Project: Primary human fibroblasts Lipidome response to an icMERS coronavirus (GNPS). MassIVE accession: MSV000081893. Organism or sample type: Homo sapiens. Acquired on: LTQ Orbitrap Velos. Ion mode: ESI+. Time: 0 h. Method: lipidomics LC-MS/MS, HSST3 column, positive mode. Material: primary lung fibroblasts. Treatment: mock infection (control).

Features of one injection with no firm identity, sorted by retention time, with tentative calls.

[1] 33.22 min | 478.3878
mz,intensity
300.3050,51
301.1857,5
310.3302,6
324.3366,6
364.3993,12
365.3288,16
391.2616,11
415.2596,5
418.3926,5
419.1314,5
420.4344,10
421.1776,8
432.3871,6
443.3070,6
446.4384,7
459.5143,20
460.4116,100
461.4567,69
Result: Ion formula probably C29H52NO4+. This scan alone may not settle the call.

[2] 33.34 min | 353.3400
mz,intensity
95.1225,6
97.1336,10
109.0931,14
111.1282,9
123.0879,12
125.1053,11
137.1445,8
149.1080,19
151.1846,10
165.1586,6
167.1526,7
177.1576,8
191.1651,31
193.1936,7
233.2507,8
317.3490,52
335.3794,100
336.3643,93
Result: Ion formula C23H45O2+; adduct and structure open. This scan alone may not settle the call. Some main peaks are unassigned, so the spectrum may be mixed.

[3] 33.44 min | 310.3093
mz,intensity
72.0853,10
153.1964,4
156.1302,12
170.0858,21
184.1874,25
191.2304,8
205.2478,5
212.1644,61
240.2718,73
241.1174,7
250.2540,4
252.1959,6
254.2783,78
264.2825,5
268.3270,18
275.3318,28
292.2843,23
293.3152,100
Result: Ion formula probably C20H40NO+. This scan alone may not settle the call. Some main peaks are unassigned, so the spectrum may be mixed.

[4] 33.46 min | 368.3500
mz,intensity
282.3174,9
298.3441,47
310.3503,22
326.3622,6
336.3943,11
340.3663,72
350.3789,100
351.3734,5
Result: Ion formula probably C23H46NO2+. This scan alone may not settle the call. Some main peaks are unassigned, so the spectrum may be mixed.

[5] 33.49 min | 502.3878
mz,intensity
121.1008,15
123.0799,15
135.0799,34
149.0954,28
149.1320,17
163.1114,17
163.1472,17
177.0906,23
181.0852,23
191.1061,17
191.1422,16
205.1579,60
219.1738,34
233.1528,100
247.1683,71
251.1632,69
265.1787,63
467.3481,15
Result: Ranked ion formulas (unconfirmed): C31H52NO4+, score 0.80; C28H56NO4S+, score 0.15. If C31H52NO4+: assigned ions: 467.3481 C31H47O3+, 265.1787 C16H25O3+, 251.1632 C15H23O3+, 247.1683 C16H23O2+, 233.1528 C15H21O2+, 219.1738 C15H23O+, 205.1579 C14H21O+, 191.1422 C13H19O+, 191.1061 C12H15O2+, 181.0852 C10H13O3+, 177.0906 C11H13O2+, 163.1472 C12H19+, 163.1114 C11H15O+, 149.1320 C11H17+, 149.0954 C10H13O+, 135.0799 C9H11O+, 123.0799 C8H11O+, 121.1008 C9H13+.

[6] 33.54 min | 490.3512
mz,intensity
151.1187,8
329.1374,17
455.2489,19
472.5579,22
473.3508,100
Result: Ion formula probably C29H48NO5+. This scan alone may not settle the call.
Annotated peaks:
- 473.3508 C29H47NO4+•

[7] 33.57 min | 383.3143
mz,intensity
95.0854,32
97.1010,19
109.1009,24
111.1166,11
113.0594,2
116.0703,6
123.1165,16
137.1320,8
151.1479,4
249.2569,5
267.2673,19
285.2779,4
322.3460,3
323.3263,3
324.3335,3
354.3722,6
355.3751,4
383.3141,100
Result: Ion formula probably C23H43O4+.
Annotated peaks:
- 383.3141 C23H43O4+ (precursor)
- 285.2779 C18H37O2+
- 267.2673 C18H35O+
- 249.2569 C18H33+
- 151.1479 C11H19+
- 137.1320 C10H17+
- 123.1165 C9H15+
- 113.0594 C6H9O2+
- 111.1166 C8H15+
- 109.1009 C8H13+
- 97.1010 C7H13+
- 95.0854 C7H11+

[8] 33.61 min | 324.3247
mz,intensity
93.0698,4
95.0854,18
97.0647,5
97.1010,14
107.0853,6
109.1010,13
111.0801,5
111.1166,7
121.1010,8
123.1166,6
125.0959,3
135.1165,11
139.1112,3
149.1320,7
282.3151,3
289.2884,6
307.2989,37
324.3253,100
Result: Ion formula probably C21H42NO+.
Annotated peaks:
- 324.3253 C21H42NO+ (precursor)
- 307.2989 C21H39O+
- 289.2884 C21H37+
- 282.3151 C19H40N+
- 149.1320 C11H17+
- 139.1112 C9H15O+
- 135.1165 C10H15+
- 125.0959 C8H13O+
- 123.1166 C9H15+
- 121.1010 C9H13+
- 111.1166 C8H15+
- 111.0801 C7H11O+
- 109.1010 C8H13+
- 107.0853 C8H11+
- 97.1010 C7H13+
- 97.0647 C6H9O+
- 95.0854 C7H11+
- 93.0698 C7H9+

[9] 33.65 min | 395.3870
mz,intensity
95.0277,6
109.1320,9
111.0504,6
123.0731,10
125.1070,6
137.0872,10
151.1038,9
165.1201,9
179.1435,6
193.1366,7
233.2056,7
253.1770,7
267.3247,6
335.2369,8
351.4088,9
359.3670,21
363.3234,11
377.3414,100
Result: Ion formula C26H51O2+; adduct and structure open. This scan alone may not settle the call. Some main peaks are unassigned, so the spectrum may be mixed.

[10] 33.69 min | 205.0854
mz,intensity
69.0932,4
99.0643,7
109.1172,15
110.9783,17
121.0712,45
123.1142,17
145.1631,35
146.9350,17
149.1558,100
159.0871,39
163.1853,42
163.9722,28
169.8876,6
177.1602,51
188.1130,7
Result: Ion formula probably C12H13O3+. This scan alone may not settle the call. Some main peaks are unassigned, so the spectrum may be mixed.

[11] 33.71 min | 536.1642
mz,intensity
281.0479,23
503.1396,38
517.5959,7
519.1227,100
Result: Likely siloxane background ion. This scan alone may not settle the call.

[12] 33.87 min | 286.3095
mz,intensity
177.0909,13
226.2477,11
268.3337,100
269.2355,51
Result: Ion formula probably C18H40NO+. This scan alone may not settle the call. Some main peaks are unassigned, so the spectrum may be mixed.

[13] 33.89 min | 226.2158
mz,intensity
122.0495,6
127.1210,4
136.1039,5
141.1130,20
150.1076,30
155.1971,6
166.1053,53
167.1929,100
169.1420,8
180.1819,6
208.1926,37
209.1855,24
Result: Ion formula probably C14H28NO+. This scan alone may not settle the call. Some main peaks are unassigned, so the spectrum may be mixed.

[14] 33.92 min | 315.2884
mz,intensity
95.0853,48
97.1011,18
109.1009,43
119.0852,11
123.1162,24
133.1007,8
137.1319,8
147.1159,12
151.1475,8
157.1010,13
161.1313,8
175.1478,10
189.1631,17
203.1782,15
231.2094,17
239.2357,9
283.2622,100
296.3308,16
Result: Tentatively 2-methoxyethyl hexadecanoate, CCCCCCCCCCCCCCCC(=O)OCCOC or a related isomer (C19H38O3, [M+H]+).
Annotated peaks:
- 283.2622 C18H35O2+
- 239.2357 C16H31O+
- 231.2094 C17H27+
- 161.1313 C12H17+
- 151.1475 C11H19+
- 147.1159 C11H15+
- 137.1319 C10H17+
- 133.1007 C10H13+
- 123.1162 C9H15+
- 119.0852 C9H11+
- 109.1009 C8H13+
- 97.1011 C7H13+
- 95.0853 C7H11+
Structure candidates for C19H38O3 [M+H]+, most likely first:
- 2-methoxyethyl hexadecanoate, CCCCCCCCCCCCCCCC(=O)OCCOC: 0.22
- not listed: 0.78

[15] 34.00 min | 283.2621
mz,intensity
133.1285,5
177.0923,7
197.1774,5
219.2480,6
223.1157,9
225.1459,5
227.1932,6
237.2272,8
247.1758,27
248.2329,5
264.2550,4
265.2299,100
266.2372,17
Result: Ion formula probably C18H35O2+. This scan alone may not settle the call. Some main peaks are unassigned, so the spectrum may be mixed.

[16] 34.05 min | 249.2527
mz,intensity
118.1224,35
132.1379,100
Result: Small ions: 132.1379 C7H18NO+, 118.1224 C6H16NO+.

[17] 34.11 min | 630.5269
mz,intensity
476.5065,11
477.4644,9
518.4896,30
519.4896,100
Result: Likely inorganic or metal-containing ion. This scan alone may not settle the call.

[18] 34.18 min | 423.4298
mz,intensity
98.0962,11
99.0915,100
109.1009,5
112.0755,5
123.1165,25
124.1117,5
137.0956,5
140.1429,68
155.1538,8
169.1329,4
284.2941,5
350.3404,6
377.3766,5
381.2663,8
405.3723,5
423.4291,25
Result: Ion C27H55N2O+, likely [M+H]+ of C27H54N2O; structure open.
Annotated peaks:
- 423.4291 C27H55N2O+ (precursor)
- 377.3766 C26H49O+
- 350.3404 C23H44NO+
- 284.2941 C18H38NO+
- 169.1329 C9H17N2O+
- 155.1538 C9H19N2+
- 140.1429 C9H18N+
- 137.0956 C9H13O+
- 124.1117 C8H14N+
- 123.1165 C9H15+
- 112.0755 C6H10NO+
- 109.1009 C8H13+
- 99.0915 C5H11N2+
- 98.0962 C6H12N+
Structure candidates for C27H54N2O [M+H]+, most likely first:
- N-(2,2,6,6-tetramethylpiperidin-4-yl)octadecanamide, CCCCCCCCCCCCCCCCCC(=O)NC1CC(C)(C)NC(C)(C)C1: 0.46
- not listed: 0.54

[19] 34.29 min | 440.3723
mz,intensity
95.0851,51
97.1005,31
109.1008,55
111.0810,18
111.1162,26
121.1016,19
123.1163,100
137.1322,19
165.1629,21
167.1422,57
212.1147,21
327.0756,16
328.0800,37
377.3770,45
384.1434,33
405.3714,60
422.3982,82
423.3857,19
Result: Ion formula probably C26H50NO4+.
Annotated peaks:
- 167.1422 C11H19O+
- 165.1629 C12H21+
- 137.1322 C10H17+
- 123.1163 C9H15+
- 121.1016 C9H13+
- 111.1162 C8H15+
- 111.0810 C7H11O+
- 109.1008 C8H13+
- 97.1005 C7H13+
- 95.0851 C7H11+

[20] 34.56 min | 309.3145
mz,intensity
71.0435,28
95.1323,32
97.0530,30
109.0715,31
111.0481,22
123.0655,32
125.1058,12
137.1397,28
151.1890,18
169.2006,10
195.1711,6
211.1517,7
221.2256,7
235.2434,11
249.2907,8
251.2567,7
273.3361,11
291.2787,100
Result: Ion formula probably C21H41O+. This scan alone may not settle the call. Some main peaks are unassigned, so the spectrum may be mixed.

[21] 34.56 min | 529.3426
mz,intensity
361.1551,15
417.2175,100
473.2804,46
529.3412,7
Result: Ion formula probably C32H50O4P+.
Annotated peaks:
- 529.3412 C32H50O4P+ (precursor)
- 473.2804 C28H42O4P+
- 417.2175 C24H34O4P+
- 361.1551 C20H26O4P+

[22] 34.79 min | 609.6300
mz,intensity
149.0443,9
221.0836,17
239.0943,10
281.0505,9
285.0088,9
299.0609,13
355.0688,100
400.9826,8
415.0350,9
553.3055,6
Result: Likely siloxane background ion.

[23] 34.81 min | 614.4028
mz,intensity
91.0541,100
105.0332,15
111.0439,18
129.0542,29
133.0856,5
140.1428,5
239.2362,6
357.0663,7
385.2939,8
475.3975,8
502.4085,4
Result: Ion C36H56NO7+, likely [M+NH4]+ of C36H52O7; structure open.
Annotated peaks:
- 385.2939 C22H41O5+
- 239.2362 C16H31O+
- 129.0542 C6H9O3+
- 111.0439 C6H7O2+
- 105.0332 C7H5O+
- 91.0541 C7H7+
Structure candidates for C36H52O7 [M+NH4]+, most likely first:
- CCCCCCCCCCCCCCCC(=O)OCC(O)C1OC(c2ccccc2)OC2COC(c3ccccc3)OC21: 0.18
- CC(C)CCCCCCCCCCCCC(=O)OCC(O)C1OC(c2ccccc2)OC2COC(c3ccccc3)OC21: 0.10
- not listed: 0.72

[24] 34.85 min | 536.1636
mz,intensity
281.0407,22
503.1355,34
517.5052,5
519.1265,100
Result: Likely siloxane background ion. This scan alone may not settle the call.

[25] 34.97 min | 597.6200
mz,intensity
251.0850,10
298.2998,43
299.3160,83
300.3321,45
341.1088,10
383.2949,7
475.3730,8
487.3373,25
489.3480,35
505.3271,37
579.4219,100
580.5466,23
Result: Ion formula probably C38H79N2O2+. The selected precursor is its M+2 isotope peak.
